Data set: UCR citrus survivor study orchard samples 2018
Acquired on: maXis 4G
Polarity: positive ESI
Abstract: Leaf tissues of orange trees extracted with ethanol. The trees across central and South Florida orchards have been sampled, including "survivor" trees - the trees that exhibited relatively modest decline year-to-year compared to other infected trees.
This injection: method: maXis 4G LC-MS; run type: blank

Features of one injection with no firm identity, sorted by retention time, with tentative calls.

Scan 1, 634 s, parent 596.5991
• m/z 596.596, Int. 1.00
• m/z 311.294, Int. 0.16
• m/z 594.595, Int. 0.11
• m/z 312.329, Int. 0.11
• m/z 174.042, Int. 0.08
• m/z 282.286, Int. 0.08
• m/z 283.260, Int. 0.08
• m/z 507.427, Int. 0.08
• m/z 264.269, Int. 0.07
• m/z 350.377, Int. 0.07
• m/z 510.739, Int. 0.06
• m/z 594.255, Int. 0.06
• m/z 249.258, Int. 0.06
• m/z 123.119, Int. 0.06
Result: Tentative composition C38H78NO3+. A better scan would help confirm this.

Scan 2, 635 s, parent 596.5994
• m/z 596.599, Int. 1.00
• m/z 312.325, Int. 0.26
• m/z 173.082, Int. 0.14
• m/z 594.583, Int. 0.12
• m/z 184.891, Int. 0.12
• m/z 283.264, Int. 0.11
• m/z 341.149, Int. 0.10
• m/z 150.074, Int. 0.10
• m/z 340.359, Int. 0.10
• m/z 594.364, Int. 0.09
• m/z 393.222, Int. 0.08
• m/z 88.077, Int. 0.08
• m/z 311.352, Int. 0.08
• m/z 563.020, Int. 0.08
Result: Tentative composition C38H78NO3+.

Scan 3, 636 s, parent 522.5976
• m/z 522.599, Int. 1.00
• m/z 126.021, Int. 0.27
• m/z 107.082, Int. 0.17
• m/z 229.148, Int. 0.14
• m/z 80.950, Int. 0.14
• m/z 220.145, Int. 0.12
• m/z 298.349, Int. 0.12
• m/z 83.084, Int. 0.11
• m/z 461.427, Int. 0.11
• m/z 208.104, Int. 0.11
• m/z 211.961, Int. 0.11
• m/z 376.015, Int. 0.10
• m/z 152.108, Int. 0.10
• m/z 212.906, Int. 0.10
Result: Tentative composition C36H76N+. Much of the strong signal is not assigned to this ion.

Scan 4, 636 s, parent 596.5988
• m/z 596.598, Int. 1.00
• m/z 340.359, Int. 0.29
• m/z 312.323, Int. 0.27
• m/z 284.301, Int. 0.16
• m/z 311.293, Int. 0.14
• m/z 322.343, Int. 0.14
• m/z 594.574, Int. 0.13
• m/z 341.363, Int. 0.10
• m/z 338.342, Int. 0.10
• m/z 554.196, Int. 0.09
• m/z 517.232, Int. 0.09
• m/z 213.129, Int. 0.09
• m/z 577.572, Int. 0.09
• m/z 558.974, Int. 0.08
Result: Tentative composition C38H78NO3+.

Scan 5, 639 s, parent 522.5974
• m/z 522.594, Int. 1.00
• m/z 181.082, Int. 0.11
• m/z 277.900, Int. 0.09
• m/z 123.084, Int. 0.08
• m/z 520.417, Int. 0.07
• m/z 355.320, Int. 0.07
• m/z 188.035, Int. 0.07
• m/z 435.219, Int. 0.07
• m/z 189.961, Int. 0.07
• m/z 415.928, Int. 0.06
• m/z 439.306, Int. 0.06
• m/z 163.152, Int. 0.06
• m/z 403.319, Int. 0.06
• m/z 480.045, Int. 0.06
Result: Tentative composition C36H76N+.

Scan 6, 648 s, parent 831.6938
• m/z 184.073, Int. 1.00 C5H15NO4P+
• m/z 828.711, Int. 0.12
• m/z 411.315, Int. 0.10
• m/z 829.690, Int. 0.10
• m/z 184.020, Int. 0.10
• m/z 135.120, Int. 0.09
• m/z 410.245, Int. 0.09 C22H37NO4P+
• m/z 564.625, Int. 0.09
• m/z 435.795, Int. 0.08
• m/z 121.028, Int. 0.08 C7H5O2+
• m/z 311.681, Int. 0.08
• m/z 829.599, Int. 0.08
• m/z 300.079, Int. 0.07
• m/z 736.943, Int. 0.07
Result: A weak lead: SM 42:1;O3, C47H95N2O7P, [M+H]+.

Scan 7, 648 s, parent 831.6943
• m/z 184.074, Int. 1.00 C5H15NO4P+
• m/z 188.104, Int. 0.32
• m/z 831.684, Int. 0.21
• m/z 194.855, Int. 0.16
• m/z 261.218, Int. 0.16 C13H29N2O3+
• m/z 183.914, Int. 0.15
• m/z 734.562, Int. 0.14
• m/z 119.085, Int. 0.13 C9H11+
• m/z 177.113, Int. 0.13
• m/z 311.015, Int. 0.13
• m/z 418.372, Int. 0.13
• m/z 146.085, Int. 0.13
• m/z 163.149, Int. 0.12
• m/z 697.472, Int. 0.12
Result: Tentative composition C47H96N2O7P+.

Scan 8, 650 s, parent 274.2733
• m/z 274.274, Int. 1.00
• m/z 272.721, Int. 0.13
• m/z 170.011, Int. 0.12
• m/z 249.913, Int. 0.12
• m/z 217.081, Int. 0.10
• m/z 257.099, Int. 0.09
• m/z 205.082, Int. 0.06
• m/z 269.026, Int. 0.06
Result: Tentative composition C16H36NO2+. A better scan would help confirm this.

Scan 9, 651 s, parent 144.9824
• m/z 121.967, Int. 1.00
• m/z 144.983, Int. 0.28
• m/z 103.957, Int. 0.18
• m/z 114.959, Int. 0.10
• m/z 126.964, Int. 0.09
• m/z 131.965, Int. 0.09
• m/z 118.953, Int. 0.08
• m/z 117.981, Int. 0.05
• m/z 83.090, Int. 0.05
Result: Reads as inorganic or metal-containing ion.

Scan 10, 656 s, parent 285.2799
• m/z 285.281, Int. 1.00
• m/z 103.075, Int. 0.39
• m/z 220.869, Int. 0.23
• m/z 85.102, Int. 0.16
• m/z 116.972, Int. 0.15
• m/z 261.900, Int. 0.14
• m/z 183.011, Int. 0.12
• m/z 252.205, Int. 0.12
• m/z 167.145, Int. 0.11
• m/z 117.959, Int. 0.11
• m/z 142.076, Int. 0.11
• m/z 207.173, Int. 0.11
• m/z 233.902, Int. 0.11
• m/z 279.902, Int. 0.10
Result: Small ions: 103.075 C5H11O2+, 85.102 C6H13+. No formula scored well. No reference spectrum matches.

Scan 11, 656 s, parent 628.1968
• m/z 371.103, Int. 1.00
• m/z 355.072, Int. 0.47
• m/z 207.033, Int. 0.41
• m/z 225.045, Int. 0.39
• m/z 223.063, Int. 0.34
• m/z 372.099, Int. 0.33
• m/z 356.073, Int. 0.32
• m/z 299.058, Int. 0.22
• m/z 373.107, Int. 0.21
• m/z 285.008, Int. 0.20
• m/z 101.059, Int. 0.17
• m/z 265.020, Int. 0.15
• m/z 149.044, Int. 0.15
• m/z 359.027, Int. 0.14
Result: Reads as siloxane background ion. A better scan would help confirm this.

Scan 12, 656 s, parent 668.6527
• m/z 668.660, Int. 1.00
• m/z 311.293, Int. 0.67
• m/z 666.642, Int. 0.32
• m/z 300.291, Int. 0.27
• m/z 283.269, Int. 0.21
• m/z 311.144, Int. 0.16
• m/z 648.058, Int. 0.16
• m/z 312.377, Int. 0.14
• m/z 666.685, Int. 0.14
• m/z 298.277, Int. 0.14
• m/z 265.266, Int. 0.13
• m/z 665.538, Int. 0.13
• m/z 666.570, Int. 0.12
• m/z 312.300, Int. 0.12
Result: Tentative formulas, best first: C42H86NO4+ 0.39. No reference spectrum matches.

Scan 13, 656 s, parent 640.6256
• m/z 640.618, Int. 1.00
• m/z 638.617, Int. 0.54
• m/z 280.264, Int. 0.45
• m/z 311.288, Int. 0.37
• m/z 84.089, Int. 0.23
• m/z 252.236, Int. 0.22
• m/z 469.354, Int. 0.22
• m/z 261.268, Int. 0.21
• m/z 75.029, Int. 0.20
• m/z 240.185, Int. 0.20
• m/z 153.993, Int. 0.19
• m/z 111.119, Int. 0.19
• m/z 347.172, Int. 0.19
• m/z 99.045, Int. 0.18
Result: No formula scored well. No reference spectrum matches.

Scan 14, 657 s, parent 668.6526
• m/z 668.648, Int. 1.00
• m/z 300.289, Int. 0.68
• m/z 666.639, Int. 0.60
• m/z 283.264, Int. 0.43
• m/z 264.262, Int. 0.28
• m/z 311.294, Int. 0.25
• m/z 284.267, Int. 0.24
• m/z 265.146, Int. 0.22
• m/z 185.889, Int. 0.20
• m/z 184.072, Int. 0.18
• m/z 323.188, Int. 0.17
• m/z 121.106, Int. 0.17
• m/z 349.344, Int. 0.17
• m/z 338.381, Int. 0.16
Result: Tentative formulas, best first: C42H86NO4+ 0.23. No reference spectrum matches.

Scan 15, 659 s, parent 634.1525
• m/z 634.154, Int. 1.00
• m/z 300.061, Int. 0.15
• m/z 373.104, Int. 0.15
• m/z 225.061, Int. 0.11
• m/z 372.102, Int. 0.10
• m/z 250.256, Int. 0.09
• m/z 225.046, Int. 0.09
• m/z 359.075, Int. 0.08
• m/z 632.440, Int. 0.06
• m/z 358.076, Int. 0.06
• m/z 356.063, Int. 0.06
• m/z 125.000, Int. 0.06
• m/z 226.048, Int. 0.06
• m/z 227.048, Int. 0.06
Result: No formula scored well. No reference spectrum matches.

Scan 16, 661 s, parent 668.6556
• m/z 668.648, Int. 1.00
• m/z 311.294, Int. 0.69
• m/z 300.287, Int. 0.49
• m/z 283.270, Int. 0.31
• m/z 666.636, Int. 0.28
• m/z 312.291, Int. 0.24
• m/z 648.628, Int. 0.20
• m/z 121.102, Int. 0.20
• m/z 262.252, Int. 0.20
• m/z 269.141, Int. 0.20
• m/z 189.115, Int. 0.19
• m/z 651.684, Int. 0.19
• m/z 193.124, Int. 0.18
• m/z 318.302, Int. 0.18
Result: Small ions: 121.102 C9H13+. No formula scored well. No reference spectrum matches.

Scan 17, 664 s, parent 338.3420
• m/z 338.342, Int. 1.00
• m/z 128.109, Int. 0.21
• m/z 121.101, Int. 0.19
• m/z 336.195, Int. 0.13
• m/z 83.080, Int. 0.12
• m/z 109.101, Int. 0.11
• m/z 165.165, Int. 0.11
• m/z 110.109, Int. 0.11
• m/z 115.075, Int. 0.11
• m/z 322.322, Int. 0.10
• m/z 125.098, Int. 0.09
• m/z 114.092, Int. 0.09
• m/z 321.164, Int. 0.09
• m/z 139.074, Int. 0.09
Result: Tentative composition C22H44NO+. A better scan would help confirm this.

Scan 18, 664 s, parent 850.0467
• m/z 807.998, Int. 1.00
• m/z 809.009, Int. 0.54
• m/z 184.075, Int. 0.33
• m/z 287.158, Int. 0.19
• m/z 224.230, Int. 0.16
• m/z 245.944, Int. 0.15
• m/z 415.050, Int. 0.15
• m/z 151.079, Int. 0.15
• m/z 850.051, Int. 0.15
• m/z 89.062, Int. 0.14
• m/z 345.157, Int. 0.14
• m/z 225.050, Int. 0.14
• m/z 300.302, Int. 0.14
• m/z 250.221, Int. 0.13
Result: Mass differences fit C3H6 to 807.998. No formula scored well. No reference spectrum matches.

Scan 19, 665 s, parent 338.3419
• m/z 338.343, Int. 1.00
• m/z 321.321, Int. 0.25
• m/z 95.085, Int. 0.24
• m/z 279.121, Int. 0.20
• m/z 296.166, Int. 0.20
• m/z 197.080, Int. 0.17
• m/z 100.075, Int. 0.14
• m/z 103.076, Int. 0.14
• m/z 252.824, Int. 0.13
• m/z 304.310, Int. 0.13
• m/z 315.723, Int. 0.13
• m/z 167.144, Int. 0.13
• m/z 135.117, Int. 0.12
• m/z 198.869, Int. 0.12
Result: Tentative composition C22H44NO+. A better scan would help confirm this. Much of the strong signal is not assigned to this ion.

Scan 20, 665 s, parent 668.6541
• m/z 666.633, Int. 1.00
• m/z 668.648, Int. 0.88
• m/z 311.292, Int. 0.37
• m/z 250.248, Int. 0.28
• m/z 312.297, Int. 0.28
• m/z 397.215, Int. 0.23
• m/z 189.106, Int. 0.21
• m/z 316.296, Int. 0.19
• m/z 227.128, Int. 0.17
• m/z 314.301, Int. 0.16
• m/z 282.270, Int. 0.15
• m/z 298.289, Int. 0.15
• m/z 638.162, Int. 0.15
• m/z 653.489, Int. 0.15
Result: No formula scored well. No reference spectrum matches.

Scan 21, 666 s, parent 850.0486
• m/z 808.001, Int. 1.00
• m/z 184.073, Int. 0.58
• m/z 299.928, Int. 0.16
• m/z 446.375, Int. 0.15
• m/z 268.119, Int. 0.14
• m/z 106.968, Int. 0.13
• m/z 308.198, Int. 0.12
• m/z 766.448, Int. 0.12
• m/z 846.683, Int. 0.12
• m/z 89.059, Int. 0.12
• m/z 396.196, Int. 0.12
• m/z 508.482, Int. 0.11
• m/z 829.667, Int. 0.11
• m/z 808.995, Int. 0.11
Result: Mass differences fit C3H6 to 808.001. Small ions: 89.059 C4H9O2+. No formula scored well. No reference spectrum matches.

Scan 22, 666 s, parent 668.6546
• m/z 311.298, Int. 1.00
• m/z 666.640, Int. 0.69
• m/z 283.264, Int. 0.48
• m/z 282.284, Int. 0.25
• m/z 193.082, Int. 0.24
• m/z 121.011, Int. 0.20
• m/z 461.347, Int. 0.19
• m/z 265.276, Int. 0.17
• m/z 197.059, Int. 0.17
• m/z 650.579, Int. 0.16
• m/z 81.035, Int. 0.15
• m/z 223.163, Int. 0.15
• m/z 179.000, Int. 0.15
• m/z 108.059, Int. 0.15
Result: Tentative composition C42H86NO4+.

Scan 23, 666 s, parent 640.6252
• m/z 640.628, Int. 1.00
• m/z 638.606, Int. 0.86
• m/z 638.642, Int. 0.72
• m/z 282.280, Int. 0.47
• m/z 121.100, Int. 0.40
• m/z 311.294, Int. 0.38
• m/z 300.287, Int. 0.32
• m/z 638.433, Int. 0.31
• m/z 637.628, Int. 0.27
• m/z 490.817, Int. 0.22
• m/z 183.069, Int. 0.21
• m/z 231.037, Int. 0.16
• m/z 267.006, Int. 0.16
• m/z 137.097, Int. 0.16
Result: Small ions: 121.100 C9H13+. No formula scored well. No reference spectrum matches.

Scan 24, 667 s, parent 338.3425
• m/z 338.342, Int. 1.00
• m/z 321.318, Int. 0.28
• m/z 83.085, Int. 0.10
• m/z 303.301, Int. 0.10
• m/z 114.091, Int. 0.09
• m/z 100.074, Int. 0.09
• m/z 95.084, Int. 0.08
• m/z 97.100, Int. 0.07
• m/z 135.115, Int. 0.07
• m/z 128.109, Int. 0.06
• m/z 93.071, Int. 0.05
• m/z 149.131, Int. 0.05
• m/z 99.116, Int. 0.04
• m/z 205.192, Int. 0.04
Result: The ion is C22H44NO+.

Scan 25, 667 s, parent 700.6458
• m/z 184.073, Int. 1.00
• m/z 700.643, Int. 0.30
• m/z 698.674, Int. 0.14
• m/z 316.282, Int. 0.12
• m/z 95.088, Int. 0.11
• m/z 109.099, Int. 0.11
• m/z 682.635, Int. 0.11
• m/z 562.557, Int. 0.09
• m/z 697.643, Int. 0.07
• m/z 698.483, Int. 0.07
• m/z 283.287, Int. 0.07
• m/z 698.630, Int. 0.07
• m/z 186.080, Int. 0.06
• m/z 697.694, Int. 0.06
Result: Mass differences fit H2O to 682.635. No formula scored well. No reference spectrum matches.

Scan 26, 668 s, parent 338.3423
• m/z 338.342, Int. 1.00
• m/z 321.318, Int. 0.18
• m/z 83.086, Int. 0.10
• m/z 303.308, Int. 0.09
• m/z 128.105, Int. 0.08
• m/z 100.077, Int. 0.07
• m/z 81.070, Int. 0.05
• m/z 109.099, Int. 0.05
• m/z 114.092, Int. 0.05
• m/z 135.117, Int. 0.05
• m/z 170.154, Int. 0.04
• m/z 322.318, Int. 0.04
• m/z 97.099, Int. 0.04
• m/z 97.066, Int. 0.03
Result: The ion is C22H44NO+.

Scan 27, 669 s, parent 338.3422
• m/z 338.342, Int. 1.00 C22H44NO+ (precursor)
• m/z 321.317, Int. 0.25
• m/z 95.085, Int. 0.09 C7H11+
• m/z 303.307, Int. 0.07
• m/z 111.117, Int. 0.06 C8H15+
• m/z 83.086, Int. 0.06 C6H11+
• m/z 97.102, Int. 0.06 C7H13+
• m/z 81.070, Int. 0.05 C6H9+
• m/z 322.317, Int. 0.05
• m/z 109.100, Int. 0.05 C8H13+
• m/z 85.101, Int. 0.04 C6H13+
• m/z 125.132, Int. 0.04 C9H17+
• m/z 100.076, Int. 0.04 C5H10NO+
• m/z 149.135, Int. 0.04
Result: The ion is C22H44NO+. Likely class: Fatty Acyls.

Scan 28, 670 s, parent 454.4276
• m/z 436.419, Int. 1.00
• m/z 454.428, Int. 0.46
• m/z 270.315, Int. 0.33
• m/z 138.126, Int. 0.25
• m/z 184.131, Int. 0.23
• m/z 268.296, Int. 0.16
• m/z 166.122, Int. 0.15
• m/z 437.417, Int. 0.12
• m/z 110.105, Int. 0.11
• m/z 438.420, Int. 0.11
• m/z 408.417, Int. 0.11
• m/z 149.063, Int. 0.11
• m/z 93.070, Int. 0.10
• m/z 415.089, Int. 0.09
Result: The ion is C28H56NO3+. A better scan would help confirm this.

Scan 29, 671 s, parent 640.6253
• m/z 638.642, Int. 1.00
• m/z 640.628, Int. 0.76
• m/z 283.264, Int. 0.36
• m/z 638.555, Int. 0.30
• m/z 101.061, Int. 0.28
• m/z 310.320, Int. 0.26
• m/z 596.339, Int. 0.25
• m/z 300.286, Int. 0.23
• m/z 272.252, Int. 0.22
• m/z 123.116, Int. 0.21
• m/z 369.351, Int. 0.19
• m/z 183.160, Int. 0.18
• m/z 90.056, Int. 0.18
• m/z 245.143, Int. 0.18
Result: Small ions: 123.116 C9H15+. No formula scored well. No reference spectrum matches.
